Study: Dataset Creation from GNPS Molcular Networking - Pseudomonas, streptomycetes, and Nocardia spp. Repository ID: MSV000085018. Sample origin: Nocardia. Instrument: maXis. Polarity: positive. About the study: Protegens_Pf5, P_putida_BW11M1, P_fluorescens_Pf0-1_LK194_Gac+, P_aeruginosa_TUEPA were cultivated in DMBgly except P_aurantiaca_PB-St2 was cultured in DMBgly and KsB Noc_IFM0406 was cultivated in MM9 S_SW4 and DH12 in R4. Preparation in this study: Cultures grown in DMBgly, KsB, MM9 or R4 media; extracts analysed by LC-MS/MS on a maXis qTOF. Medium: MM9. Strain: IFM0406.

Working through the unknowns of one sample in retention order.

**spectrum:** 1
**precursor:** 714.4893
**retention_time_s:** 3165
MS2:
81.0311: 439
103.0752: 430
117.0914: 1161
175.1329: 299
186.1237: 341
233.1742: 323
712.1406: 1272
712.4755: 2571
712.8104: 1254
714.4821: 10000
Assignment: Formula: undetermined. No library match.

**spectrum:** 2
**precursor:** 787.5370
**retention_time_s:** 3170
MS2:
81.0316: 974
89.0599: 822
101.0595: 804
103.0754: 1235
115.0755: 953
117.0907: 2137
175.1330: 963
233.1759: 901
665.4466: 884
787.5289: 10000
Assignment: Fragments with one fitting formula: 89.0599 C4H9O2+. Commonly read as 89.0599 (polyethylene glycol unit), though other structures fit. Formula: undetermined. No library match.

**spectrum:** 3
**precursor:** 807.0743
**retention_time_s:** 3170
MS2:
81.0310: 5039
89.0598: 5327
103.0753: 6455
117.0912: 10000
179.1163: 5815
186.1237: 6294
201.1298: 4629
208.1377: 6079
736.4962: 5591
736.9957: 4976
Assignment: Tentative composition C34H24NaO22+.

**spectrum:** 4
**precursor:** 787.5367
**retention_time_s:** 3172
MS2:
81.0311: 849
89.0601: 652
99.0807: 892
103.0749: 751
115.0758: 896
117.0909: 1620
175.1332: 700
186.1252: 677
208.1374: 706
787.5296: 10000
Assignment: Fragments with one fitting formula: 89.0601 C4H9O2+. Commonly read as 89.0601 (polyethylene glycol unit), though other structures fit. Formula: undetermined. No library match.

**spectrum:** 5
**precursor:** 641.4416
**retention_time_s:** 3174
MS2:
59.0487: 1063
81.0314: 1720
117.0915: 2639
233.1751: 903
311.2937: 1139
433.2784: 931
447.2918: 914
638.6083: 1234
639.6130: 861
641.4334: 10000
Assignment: Fragments with one fitting formula: 59.0487 C3H7O+. Formula: undetermined. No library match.

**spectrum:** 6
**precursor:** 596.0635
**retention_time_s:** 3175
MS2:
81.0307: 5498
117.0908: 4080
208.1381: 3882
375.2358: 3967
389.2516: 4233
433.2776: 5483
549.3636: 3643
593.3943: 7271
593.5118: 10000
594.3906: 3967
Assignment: Formula: undetermined. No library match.

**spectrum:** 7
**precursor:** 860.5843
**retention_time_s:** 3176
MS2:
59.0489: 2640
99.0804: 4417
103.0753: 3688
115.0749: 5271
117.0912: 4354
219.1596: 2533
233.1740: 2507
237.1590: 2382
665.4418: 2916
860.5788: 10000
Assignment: Fragments with one fitting formula: 59.0489 C3H7O+. Formula: undetermined. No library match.

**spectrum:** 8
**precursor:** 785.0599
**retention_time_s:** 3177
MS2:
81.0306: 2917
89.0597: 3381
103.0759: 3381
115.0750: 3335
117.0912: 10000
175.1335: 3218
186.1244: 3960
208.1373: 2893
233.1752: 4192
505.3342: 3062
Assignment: Fragments with one fitting formula: 103.0759 C5H11O2+, 89.0597 C4H9O2+. Commonly read as 89.0597 (polyethylene glycol unit), though other structures fit. Formula: undetermined. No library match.
